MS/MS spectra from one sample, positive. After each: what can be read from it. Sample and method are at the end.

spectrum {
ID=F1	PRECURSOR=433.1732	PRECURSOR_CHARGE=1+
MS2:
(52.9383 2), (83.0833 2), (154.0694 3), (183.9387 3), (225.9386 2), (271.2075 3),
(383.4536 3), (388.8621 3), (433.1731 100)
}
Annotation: Best ion formula, uncertain: C23H26N2NaO5+. This scan alone may not settle the call. Retention time: 229 s.

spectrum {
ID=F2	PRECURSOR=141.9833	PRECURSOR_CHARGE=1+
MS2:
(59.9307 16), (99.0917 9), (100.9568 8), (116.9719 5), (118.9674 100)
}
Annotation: Likely inorganic or metal-containing ion. Retention time: 709 s.

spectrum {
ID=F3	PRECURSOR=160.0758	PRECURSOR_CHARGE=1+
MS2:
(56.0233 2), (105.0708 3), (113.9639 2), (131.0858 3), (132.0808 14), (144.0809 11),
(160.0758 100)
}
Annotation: C10H10NO+; most likely C10H9NO as [M+H]+. No structure assigned. Retention time: 195 s.

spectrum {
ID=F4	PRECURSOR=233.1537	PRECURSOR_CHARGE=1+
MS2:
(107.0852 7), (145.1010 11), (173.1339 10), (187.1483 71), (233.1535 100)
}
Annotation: C15H21O2+; most likely C15H20O2 as [M+H]+. No structure assigned. Retention time: 236 s.
Peak formulas, by exact mass: 107.0852: C8H11+; 145.1010: C11H13+ loss of C4H8O2; 187.1483: C14H19+ loss of CH2O2; 233.1535: C15H21O2+ precursor

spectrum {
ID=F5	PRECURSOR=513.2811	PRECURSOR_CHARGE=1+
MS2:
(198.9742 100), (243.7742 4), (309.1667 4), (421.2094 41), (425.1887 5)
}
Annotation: Ranked ion formulas (unconfirmed): C25H41N2O9+, score 0.18. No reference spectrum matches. Retention time: 397 s.

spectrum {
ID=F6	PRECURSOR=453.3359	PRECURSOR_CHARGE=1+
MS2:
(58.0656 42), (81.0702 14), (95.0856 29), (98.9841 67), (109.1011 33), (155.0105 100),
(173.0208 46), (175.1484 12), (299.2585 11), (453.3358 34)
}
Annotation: The ion is C30H45O3+. This scan alone may not settle the call. Much of the strong signal is not assigned to this ion. Retention time: 358 s.

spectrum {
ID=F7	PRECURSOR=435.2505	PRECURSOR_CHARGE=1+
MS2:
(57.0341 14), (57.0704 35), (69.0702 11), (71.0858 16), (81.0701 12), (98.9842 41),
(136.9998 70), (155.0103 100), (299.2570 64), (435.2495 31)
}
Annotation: A weak lead: LPG 15:0, C21H43O9P, [M+H-2H2O]+. Retention time: 363 s.
Peak formulas, by exact mass: 57.0341: C3H5O+; 57.0704: C4H9+; 69.0702: C5H9+; 71.0858: C5H11+; 81.0701: C6H9+; 98.9842: H4O4P+; 136.9998: C3H6O4P+; 155.0103: C3H8O5P+; 435.2495: C21H40O7P+ precursor

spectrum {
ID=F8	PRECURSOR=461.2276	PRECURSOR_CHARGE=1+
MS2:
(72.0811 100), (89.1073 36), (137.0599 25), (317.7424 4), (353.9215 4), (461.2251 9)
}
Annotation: Low-mass fragments fit 137.0599 C8H9O2+, 89.1073 C4H13N2+, 72.0811 C4H10N+. Ranked ion formulas (unconfirmed): C24H33N2O7+, score 0.38. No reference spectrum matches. Retention time: 183 s.

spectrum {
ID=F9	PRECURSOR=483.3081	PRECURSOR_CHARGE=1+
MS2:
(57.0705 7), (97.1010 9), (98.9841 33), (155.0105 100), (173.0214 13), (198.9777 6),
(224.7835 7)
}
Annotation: A weak lead: LPG O-17:1, C23H47O8P, [M+H]+. Retention time: 422 s.
Peak formulas, by exact mass: 57.0705: C4H9+; 97.1010: C7H13+; 98.9841: H4O4P+; 155.0105: C3H8O5P+; 173.0214: C3H10O6P+

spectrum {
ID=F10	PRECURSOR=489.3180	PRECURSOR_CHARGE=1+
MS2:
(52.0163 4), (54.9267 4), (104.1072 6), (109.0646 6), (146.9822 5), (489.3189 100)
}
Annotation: Best ion formula, uncertain: C27H46NaO6+. This ion alone may not settle the call. Retention time: 318 s.

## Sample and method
Species: Rattus norvegicus
Mass spectrometer: Q Exactive
This injection: method: C18 reverse phase, positive mode, Q Exactive; extract: 50% MeOH; material: cecum; setting: site MI
Dataset: CMI - SEED - Cecum Metabolomics
